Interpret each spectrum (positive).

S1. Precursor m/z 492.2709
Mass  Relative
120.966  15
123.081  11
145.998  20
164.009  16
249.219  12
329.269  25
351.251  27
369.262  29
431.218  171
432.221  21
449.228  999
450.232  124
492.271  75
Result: A weak lead: LPE 16:0;O, C21H44NO8P, [M+Na]+. RT = 402 s.
Fragment ions: 492.271 C21H44NNaO8P+ (precursor); 449.228 C19H39NaO8P+ (loss of C2H5N); 431.218 C19H37NaO7P+ (loss of C2H7NO)

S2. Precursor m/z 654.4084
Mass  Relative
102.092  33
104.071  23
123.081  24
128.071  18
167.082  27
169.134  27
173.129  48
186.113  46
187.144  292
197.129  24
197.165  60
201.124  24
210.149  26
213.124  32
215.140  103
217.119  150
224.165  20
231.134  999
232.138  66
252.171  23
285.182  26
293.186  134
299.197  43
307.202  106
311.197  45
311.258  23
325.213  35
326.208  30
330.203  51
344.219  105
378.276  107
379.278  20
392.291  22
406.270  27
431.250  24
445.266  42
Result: C32H56N5O9+; most likely C32H55N5O9 as [M+H]+. No structure assigned. RT = 413 s.
Fragment ions: 445.266 C20H37N4O7+; 378.276 C21H36N3O3+; 344.219 C16H30N3O5+; 330.203 C15H28N3O5+; 311.197 C16H27N2O4+; 307.202 C17H27N2O3+; 299.197 C15H27N2O4+; 293.186 C16H25N2O3+; 231.134 C10H19N2O4+; 217.119 C9H17N2O4+; 215.140 C10H19N2O3+; 197.165 C11H21N2O+; 187.144 C9H19N2O2+; 186.113 C9H16NO3+; 173.129 C8H17N2O2+

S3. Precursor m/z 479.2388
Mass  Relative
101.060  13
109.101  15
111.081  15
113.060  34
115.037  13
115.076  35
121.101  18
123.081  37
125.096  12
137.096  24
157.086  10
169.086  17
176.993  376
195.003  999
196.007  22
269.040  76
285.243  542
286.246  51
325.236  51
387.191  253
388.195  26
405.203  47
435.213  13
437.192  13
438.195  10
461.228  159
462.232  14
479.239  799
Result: Likely the lipid LPG 14:0 (C20H41O9P, [M+Na]+). RT = 415 s.
Fragment ions: 479.239 C20H41NaO9P+ (precursor); 461.228 C20H39NaO8P+ (loss of H2O); 387.191 C17H33NaO6P+ (loss of C3H8O3); 325.236 C17H34NaO4+; 285.243 C17H33O3+; 269.040 C6H15NaO8P+; 195.003 C3H9NaO6P+; 176.993 C3H7NaO5P+

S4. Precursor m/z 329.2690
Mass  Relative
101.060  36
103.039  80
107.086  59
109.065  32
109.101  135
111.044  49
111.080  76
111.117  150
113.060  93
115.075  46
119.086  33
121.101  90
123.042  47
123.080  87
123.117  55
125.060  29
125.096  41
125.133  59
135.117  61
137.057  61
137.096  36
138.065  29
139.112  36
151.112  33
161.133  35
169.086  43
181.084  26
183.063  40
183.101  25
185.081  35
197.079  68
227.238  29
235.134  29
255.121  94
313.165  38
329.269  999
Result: Ion formula probably C19H37O4+. RT = 397 s.
Fragment ions: 329.269 C19H37O4+ (precursor); 227.238 C15H31O+; 169.086 C9H13O3+; 161.133 C12H17+; 151.112 C10H15O+; 139.112 C9H15O+; 137.096 C9H13O+; 135.117 C10H15+; 125.133 C9H17+; 125.096 C8H13O+; 125.060 C7H9O2+; 123.117 C9H15+; 123.080 C8H11O+; 121.101 C9H13+; 119.086 C9H11+; 115.075 C6H11O2+; 113.060 C6H9O2+; 111.117 C8H15+; 111.080 C7H11O+; 111.044 C6H7O2+; 109.101 C8H13+; 109.065 C7H9O+; 107.086 C8H11+; 103.039 C4H7O3+; 101.060 C5H9O2+

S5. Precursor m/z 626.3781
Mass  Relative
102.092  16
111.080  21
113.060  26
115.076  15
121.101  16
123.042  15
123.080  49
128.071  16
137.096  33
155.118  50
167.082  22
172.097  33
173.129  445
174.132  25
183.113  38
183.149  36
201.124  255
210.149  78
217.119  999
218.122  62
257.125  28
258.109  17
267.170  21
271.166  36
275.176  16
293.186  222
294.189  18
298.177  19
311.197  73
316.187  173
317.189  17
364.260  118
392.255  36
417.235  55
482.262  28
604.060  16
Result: C30H52N5O9+; most likely C30H51N5O9 as [M+H]+. No structure assigned. RT = 388 s.
Fragment ions: 417.235 C18H33N4O7+; 364.260 C20H34N3O3+; 316.187 C14H26N3O5+; 311.197 C16H27N2O4+; 293.186 C16H25N2O3+; 217.119 C9H17N2O4+; 210.149 C12H20NO2+; 201.124 C9H17N2O3+; 173.129 C8H17N2O2+; 155.118 C8H15N2O+; 123.080 C8H11O+

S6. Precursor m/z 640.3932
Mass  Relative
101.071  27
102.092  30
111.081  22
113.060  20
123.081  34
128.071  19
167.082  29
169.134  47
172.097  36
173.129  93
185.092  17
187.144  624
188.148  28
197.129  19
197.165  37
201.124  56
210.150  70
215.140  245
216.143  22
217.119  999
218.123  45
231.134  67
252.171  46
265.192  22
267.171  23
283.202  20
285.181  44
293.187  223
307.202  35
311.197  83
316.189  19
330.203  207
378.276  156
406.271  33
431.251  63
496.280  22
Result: Ion formula probably C31H54N5O9+. This ion alone may not settle the call. RT = 407 s.
Fragment ions: 431.251 C19H35N4O7+; 378.276 C21H36N3O3+; 330.203 C15H28N3O5+; 311.197 C16H27N2O4+; 293.187 C16H25N2O3+; 285.181 C14H25N2O4+; 252.171 C13H22N3O2+; 231.134 C10H19N2O4+; 217.119 C9H17N2O4+; 215.140 C10H19N2O3+; 210.150 C12H20NO2+; 201.124 C9H17N2O3+; 187.144 C9H19N2O2+; 173.129 C8H17N2O2+; 169.134 C9H17N2O+

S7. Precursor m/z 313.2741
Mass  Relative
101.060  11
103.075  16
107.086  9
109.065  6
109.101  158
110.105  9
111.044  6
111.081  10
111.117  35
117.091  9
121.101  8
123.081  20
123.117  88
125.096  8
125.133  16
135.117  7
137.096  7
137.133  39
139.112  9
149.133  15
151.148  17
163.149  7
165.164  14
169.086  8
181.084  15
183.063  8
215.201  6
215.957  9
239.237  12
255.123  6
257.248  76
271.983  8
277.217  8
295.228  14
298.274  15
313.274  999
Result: A weak lead: MG 16:0, C19H38O4, [M+H-H2O]+. RT = 426 s.
Fragment ions: 313.274 C19H37O3+ (precursor); 257.248 C16H33O2+ (loss of C3H4O); 239.237 C16H31O+ (loss of C3H6O2); 215.201 C13H27O2+ (loss of C6H10O); 165.164 C12H21+; 163.149 C12H19+; 151.148 C11H19+; 149.133 C11H17+; 139.112 C9H15O+; 137.133 C10H17+; 137.096 C9H13O+; 135.117 C10H15+; 125.133 C9H17+; 125.096 C8H13O+; 123.117 C9H15+; 123.081 C8H11O+; 121.101 C9H13+; 117.091 C6H13O2+; 111.117 C8H15+; 111.081 C7H11O+; 109.101 C8H13+; 109.065 C7H9O+; 107.086 C8H11+; 103.075 C5H11O2+; 101.060 C5H9O2+

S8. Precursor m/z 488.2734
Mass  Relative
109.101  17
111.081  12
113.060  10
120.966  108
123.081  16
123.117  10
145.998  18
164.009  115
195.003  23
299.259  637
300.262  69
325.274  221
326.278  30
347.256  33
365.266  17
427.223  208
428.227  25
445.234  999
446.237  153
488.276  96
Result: C22H44NNaO7P+; most likely C22H44NO7P as [M+Na]+. No structure assigned. Likely class: Glycerophospholipids. A better scan would help confirm this. RT = 425 s.
Fragment ions: 488.276 C22H44NNaO7P+ (precursor); 445.234 C20H39NaO7P+ (loss of C2H5N); 427.223 C20H37NaO6P+ (loss of C2H7NO); 325.274 C20H37O3+; 299.259 C18H35O3+; 164.009 C2H8NNaO4P+

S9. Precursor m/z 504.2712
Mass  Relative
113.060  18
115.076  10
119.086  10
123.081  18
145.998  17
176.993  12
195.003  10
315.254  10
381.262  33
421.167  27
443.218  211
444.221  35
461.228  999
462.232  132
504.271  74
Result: Likely the lipid PE 17:0 (C22H44NO8P, [M+Na]+). RT = 394 s.
Fragment ions: 504.271 C22H44NNaO8P+ (precursor); 461.228 C20H39NaO8P+ (loss of C2H5N); 443.218 C20H37NaO7P+ (loss of C2H7NO)

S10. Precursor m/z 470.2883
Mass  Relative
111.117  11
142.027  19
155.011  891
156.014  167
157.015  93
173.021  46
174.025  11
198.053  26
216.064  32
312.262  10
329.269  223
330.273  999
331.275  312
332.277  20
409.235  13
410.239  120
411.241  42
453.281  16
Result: Ion formula C21H45NO8P+; adduct and structure open. RT = 405 s

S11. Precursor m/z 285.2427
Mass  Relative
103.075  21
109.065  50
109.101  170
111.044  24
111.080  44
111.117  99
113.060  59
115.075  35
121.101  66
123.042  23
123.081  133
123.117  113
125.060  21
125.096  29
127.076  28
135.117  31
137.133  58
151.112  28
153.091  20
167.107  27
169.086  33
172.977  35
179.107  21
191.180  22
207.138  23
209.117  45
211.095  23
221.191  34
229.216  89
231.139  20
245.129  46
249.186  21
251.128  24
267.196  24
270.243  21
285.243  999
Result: Ion formula probably C17H33O3+. RT = 406 s.
Fragment ions: 285.243 C17H33O3+ (precursor); 229.216 C14H29O2+ (loss of C3H4O); 221.191 C15H25O+ (loss of C2H8O2); 191.180 C14H23+ (loss of C3H10O3); 153.091 C9H13O2+; 151.112 C10H15O+; 137.133 C10H17+; 135.117 C10H15+; 127.076 C7H11O2+; 125.096 C8H13O+; 125.060 C7H9O2+; 123.117 C9H15+; 123.081 C8H11O+; 121.101 C9H13+; 115.075 C6H11O2+; 113.060 C6H9O2+; 111.117 C8H15+; 111.080 C7H11O+; 111.044 C6H7O2+; 109.101 C8H13+; 109.065 C7H9O+; 103.075 C5H11O2+

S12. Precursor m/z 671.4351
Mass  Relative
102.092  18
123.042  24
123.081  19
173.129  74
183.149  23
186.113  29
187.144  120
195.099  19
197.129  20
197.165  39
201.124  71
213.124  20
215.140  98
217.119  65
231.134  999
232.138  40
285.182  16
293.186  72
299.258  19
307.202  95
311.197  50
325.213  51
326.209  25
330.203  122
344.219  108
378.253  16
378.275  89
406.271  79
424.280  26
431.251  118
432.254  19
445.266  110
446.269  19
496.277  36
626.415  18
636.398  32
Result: Ion formula probably C32H59N6O9+. This ion alone may not settle the call. RT = 416 s.
Fragment ions: 445.266 C20H37N4O7+; 431.251 C19H35N4O7+; 406.271 C22H36N3O4+; 378.275 C21H36N3O3+; 344.219 C16H30N3O5+; 330.203 C15H28N3O5+; 311.197 C16H27N2O4+; 307.202 C17H27N2O3+; 293.186 C16H25N2O3+; 231.134 C10H19N2O4+; 217.119 C9H17N2O4+; 215.140 C10H19N2O3+; 201.124 C9H17N2O3+; 187.144 C9H19N2O2+; 173.129 C8H17N2O2+

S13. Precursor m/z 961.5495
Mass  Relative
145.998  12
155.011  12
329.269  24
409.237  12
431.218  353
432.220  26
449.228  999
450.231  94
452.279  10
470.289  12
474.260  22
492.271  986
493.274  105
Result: A weak lead: LPE 16:0;O, C21H44NO8P, [2M+Na]+. This ion alone may not settle the call. RT = 404 s

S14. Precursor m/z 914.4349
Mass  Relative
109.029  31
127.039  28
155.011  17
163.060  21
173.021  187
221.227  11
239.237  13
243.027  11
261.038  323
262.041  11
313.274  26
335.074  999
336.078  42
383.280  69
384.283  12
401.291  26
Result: Ion formula probably C37H73NO22P+. RT = 405 s.
Fragment ions: 383.280 C22H39O5+; 335.074 C9H20O11P+; 261.038 C6H14O9P+; 173.021 C3H10O6P+
Possible structures for C37H69O22P [M+NH4]+ (probability): LPIM2(16:0/0:0), CCCCCCCCCCCCCCCC(=O)OCC(O)COP(=O)(O)OC1C(OC2OC(CO)C(O)C(O)C2O)C(O)C(O)C(O)C1OC1OC(CO)C(O)C(O)C1O: 19%; none of these: 81%

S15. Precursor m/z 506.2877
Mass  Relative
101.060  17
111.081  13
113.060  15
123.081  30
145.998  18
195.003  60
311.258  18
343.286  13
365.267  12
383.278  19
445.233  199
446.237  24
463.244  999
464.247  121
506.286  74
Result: A weak lead: LPE 17:0;O, C22H46NO8P, [M+Na]+. RT = 419 s.
Fragment ions: 506.286 C22H46NNaO8P+ (precursor); 463.244 C20H41NaO8P+ (loss of C2H5N); 445.233 C20H39NaO7P+ (loss of C2H7NO); 195.003 C3H9NaO6P+

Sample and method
Organism: Streptomyces sp.
Instrument: Q Exactive
Preparation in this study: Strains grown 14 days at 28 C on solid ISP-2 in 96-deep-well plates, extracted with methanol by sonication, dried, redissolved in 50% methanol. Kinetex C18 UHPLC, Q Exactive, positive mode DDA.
Extract: methanol
Medium: ISP-2 agar
Method: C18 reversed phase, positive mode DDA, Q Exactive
Material: culture extract
Time: 14 days
Study: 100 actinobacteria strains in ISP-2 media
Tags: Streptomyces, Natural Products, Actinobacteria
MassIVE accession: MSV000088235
